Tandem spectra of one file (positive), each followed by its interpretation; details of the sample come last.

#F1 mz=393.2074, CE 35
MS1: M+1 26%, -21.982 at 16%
**top [over 50%]** 172.115 [C9H18NS+]
**high [15 to 50%]** 70.065 [C4H8N+], 72.081 [C4H10N+], 116.053 [C5H10NS+], 204.088 [C9H18NS2+], 393.211
**mid [4 to 15%]** 129.102 [C6H13N2O+]
What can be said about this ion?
C18H37N2OS3+; most likely C18H36N2OS3 as [M+H]+. No structure assigned. RT 3.1 min.
Candidates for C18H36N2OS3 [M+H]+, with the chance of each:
- 0.10 CCCCN(CCCC)C(=O)SSC(=S)N(CCCC)CCCC (in silico)
- 0.05 CCCCN(CCCC)C(=S)S(=O)C(=S)N(CCCC)CCCC (in silico)
- 0.85 none of these

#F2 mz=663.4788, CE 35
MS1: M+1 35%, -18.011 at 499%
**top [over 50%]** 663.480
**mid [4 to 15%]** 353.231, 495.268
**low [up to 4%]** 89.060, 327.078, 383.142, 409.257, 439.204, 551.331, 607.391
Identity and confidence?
Tentative composition C37H68NaO8+. The call may need more than this one scan. RT 2.9 min.

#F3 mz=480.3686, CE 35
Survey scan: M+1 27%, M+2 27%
**top [over 50%]** 149.023 [C8H5O3+]
**high [15 to 50%]** 71.085 [C5H11+], 85.101 [C6H13+], 89.059, 239.149
**mid [4 to 15%]** 73.028 [C3H5O2+], 133.086, 417.301 [C26H41O4+], 445.389, 463.400
Identity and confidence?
Tentative composition C28H50NO5+. A better scan would help confirm this. RT 3.0 min.

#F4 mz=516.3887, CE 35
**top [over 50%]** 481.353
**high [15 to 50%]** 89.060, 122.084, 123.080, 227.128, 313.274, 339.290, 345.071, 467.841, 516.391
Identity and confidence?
Tentative composition C28H54NO7+. A better scan would help confirm this. RT 2.9 min.

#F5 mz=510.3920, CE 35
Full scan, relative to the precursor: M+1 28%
**top [over 50%]** 104.107 [C5H14NO+], 510.391 [precursor]
**high [15 to 50%]** 184.073 [C5H15NO4P+]
**mid [4 to 15%]** 86.096 [C5H12N+], 89.060, 125.000 [C2H6O4P+], 133.086
What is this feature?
A weak lead: LPC O-18:0, C26H56NO6P, [M+H]+. RT 3.0 min.

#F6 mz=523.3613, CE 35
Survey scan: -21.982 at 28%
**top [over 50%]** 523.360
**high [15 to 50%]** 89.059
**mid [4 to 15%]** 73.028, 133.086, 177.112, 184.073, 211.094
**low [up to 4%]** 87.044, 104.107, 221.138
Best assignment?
Low-mass fragments fit 104.107 C5H14NO+, 89.059 C4H9O2+, 87.044 C4H7O2+, 73.028 C3H5O2+. Often a marker: 104.107 (choline), 89.059 (polyethylene glycol unit); isomers are possible. RT 3.1 min.

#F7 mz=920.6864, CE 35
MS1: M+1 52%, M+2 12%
**top [over 50%]** 133.086
**high [15 to 50%]** 117.091 [C6H13O2+], 134.089, 177.112, 178.115, 221.137 [C10H21O5+], 314.314, 357.337 [C22H45O3+], 378.148, 904.662
What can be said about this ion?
[M+NH4]+ of C46H94O16; a weak lead is CCCCCCCCCCCCCCCCOCCOCCOCCOCCOCCOCCOCCOCCOCCOCCOCCOCCOCCOCCOCCO or something close to it. RT 2.9 min.
Candidates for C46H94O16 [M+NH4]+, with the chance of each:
- 0.51 CCCCCCCCCCCCCCCCOCCOCCOCCOCCOCCOCCOCCOCCOCCOCCOCCOCCOCCOCCOCCO
- 0.49 none of these

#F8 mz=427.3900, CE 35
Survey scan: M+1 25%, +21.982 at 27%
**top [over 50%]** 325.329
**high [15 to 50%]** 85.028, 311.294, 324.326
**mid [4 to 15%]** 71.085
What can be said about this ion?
Tentative composition C25H51N2O3+. A better scan would help confirm this. Some main peaks are unassigned, so the spectrum may be mixed. RT 2.9 min.

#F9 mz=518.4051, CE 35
**top [over 50%]** 227.128 [C12H19O4+], 245.138 [C12H21O5+], 313.274 [C19H37O3+], 483.368 [C28H51O6+]
**high [15 to 50%]** 97.101 [C7H13+], 125.096 [C8H13O+], 189.112 [C9H17O4+]
**mid [4 to 15%]** 83.085 [C6H11+], 107.085 [C8H11+], 171.101 [C9H15O3+]
Best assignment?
Tentative composition C28H56NO7+. The spectrum may be mixed. RT 3.1 min.

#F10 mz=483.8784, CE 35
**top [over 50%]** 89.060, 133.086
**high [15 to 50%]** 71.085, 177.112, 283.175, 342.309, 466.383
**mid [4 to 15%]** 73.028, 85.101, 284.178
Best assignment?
Low-mass fragments fit 89.060 C4H9O2+, 85.101 C6H13+, 73.028 C3H5O2+, 71.085 C5H11+. Often a marker: 89.060 (polyethylene glycol unit); isomers are possible. The spectrum may be mixed. RT 3.0 min.

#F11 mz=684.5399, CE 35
**top [over 50%]** 89.060, 133.086
**high [15 to 50%]** 81.070 [C6H9+], 85.101 [C6H13+], 109.101 [C8H13+], 177.112, 337.274 [C21H37O3+], 491.373, 631.491 [C39H67O6+], 667.536 [C39H73NO7+•]
Which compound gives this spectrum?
Tentative composition C39H74NO8+. The spectrum may be mixed. RT 3.1 min.

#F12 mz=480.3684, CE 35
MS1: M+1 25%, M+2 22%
**top [over 50%]** 149.023 [C8H5O3+]
**high [15 to 50%]** 71.085 [C5H11+], 85.101 [C6H13+], 89.060, 133.086, 293.175 [C17H25O4+]
**mid [4 to 15%]** 69.070 [C5H9+], 83.085 [C6H11+], 239.149, 417.301
What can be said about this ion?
Tentative composition C28H50NO5+. A better scan would help confirm this. RT 2.9 min.

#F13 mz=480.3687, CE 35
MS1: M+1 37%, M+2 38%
**top [over 50%]** 149.023 [C8H5O3+]
**high [15 to 50%]** 69.070 [C5H9+], 71.085 [C5H11+], 85.101 [C6H13+], 89.059, 133.086, 177.112, 239.149, 417.302
**mid [4 to 15%]** 446.234
Which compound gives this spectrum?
Tentative composition C28H50NO5+. RT 3.1 min.

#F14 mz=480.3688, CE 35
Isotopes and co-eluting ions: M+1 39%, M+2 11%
**top [over 50%]** 149.023 [C8H5O3+]
**high [15 to 50%]** 69.070 [C5H9+], 71.085 [C5H11+], 85.028 [C4H5O2+], 85.101 [C6H13+], 89.059, 293.174 [C17H25O4+]
**mid [4 to 15%]** 133.086, 167.034 [C8H7O4+], 239.148
Annotation?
Tentative composition C28H50NO5+. A better scan would help confirm this. RT 2.9 min.

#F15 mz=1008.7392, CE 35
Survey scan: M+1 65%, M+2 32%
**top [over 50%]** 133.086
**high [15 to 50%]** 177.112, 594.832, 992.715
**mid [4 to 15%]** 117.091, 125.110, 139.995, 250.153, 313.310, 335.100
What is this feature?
Low-mass fragments fit 117.091 C6H13O2+. RT 2.8 min.

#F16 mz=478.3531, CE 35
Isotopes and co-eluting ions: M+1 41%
**top [over 50%]** 141.127 [C9H17O+]
**high [15 to 50%]** 71.085 [C5H11+], 89.060, 149.023 [C8H5O3+]
**mid [4 to 15%]** 70.065 [C4H8N+], 85.101 [C6H13+], 133.086, 207.841, 263.000
Best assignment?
Tentative composition C28H48NO5+. A better scan would help confirm this. RT 2.8 min.

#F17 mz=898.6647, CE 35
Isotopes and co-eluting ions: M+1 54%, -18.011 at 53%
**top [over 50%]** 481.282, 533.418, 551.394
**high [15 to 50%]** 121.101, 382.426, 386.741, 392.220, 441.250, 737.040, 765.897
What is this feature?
Low-mass fragments fit 121.101 C9H13+. RT 3.1 min.

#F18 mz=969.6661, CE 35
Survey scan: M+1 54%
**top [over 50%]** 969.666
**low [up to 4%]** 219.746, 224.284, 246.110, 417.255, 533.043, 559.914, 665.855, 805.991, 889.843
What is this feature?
Tentative composition C48H98NaO17+. Another ion of the same compound would help confirm this. RT 2.9 min.

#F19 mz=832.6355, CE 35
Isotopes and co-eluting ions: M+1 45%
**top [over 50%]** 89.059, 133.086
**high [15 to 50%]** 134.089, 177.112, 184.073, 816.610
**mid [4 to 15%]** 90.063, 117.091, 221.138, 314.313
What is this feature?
Low-mass fragments fit 117.091 C6H13O2+, 89.059 C4H9O2+. Often a marker: 89.059 (polyethylene glycol unit); isomers are possible. RT 2.9 min.

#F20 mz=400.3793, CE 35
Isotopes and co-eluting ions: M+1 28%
**top [over 50%]** 311.294 [C20H39O2+]
**high [15 to 50%]** 400.379 [precursor]
**mid [4 to 15%]** 103.075 [C5H11O2+], 239.095, 271.153
Identity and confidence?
[M]+ of C24H50NO3; a weak lead is 2-hydroxyethyl-dimethyl-(2-octadecanoyloxyethyl)azanium, CCCCCCCCCCCCCCCCCC(=O)OCC[N+](C)(C)CCO or something close to it. RT 2.9 min.
Candidates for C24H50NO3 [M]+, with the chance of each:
- 0.40 2-hydroxyethyl-dimethyl-(2-octadecanoyloxyethyl)azanium, CCCCCCCCCCCCCCCCCC(=O)OCC[N+](C)(C)CCO
- 0.60 none of these

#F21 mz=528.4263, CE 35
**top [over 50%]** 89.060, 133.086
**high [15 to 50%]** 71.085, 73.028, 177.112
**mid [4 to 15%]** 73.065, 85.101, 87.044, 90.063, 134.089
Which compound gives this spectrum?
Tentative formulas, best first: C30H58NO6+ 0.57. Assuming C30H58NO6+: assigned ions: 87.044 C4H7O2+, 85.101 C6H13+, 73.065 C4H9O+, 73.028 C3H5O2+, 71.085 C5H11+. The spectrum may be mixed. RT 2.9 min.

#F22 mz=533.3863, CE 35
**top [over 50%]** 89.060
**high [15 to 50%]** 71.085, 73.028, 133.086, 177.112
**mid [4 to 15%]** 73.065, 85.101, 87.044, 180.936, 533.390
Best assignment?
Tentative formulas, best first: C29H57O6S+ 0.52. The first would be C29H56O6S as [M+H]+. Assuming C29H57O6S+: assigned ions: 87.044 C4H7O2+, 85.101 C6H13+, 73.065 C4H9O+, 73.028 C3H5O2+, 71.085 C5H11+. RT 3.0 min.

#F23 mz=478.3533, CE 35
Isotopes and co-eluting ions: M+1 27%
**top [over 50%]** 71.085 [C5H11+], 85.101 [C6H13+], 89.059, 141.127 [C9H17O+], 149.023 [C8H5O3+]
**high [15 to 50%]** 73.028 [C3H5O2+], 112.072, 123.117 [C9H15+], 133.086, 157.961
What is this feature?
Tentative composition C28H48NO5+. A better scan would help confirm this. RT 3.0 min.

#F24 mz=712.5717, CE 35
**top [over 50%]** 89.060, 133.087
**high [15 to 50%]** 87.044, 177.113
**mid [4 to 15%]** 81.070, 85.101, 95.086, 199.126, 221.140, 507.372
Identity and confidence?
Low-mass fragments fit 95.086 C7H11+, 89.060 C4H9O2+, 87.044 C4H7O2+, 85.101 C6H13+, 81.070 C6H9+. Often a marker: 89.060 (polyethylene glycol unit); isomers are possible. The spectrum may be mixed. RT 3.0 min.

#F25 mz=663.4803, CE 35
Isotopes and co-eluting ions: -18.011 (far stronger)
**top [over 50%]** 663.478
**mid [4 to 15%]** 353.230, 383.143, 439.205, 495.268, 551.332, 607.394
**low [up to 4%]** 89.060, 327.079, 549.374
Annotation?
Tentative composition C37H68NaO8+. The call may need more than this one scan. RT 3.0 min.

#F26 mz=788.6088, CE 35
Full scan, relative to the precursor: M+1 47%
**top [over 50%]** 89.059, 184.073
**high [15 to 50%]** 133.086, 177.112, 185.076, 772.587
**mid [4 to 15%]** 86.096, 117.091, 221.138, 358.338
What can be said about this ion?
Low-mass fragments fit 117.091 C6H13O2+, 89.059 C4H9O2+, 86.096 C5H12N+. Often a marker: 89.059 (polyethylene glycol unit); isomers are possible. RT 3.1 min.

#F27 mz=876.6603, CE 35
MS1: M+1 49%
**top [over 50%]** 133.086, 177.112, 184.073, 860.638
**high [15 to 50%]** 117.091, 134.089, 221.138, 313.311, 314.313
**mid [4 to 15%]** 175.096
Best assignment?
Low-mass fragments fit 117.091 C6H13O2+. RT 3.0 min.

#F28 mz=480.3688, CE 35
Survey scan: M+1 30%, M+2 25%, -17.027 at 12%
**top [over 50%]** 149.023 [C8H5O3+]
**high [15 to 50%]** 71.085 [C5H11+], 85.101 [C6H13+], 89.060, 133.086, 293.175 [C17H25O4+]
**mid [4 to 15%]** 69.070 [C5H9+], 239.150, 435.370, 463.401
Annotation?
Tentative composition C28H50NO5+. A better scan would help confirm this. RT 3.0 min.

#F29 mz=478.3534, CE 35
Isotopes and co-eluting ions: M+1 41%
**top [over 50%]** 70.065 [C4H8N+], 71.085 [C5H11+], 89.059, 149.023 [C8H5O3+]
**high [15 to 50%]** 71.979, 133.086, 141.127 [C9H17O+], 334.311 [C22H40NO+], 362.305 [C23H40NO2+]
What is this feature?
Tentative composition C28H48NO5+. A better scan would help confirm this. RT 3.0 min.

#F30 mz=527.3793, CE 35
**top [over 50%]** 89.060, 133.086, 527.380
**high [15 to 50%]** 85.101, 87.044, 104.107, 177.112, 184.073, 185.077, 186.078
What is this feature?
Low-mass fragments fit 104.107 C5H14NO+, 89.060 C4H9O2+, 87.044 C4H7O2+, 85.101 C6H13+. Often a marker: 104.107 (choline), 89.060 (polyethylene glycol unit); isomers are possible. The spectrum may be mixed. RT 2.8 min.

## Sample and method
Species: Homo sapiens
MS platform: Obitrap ID-X Tribrid
Decomposition stage: Fresh
Material: tibial bone
Clinical group: deceased body donor
Method: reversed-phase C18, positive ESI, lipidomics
Time: 2-10 days (fresh, pre-placement)
Study: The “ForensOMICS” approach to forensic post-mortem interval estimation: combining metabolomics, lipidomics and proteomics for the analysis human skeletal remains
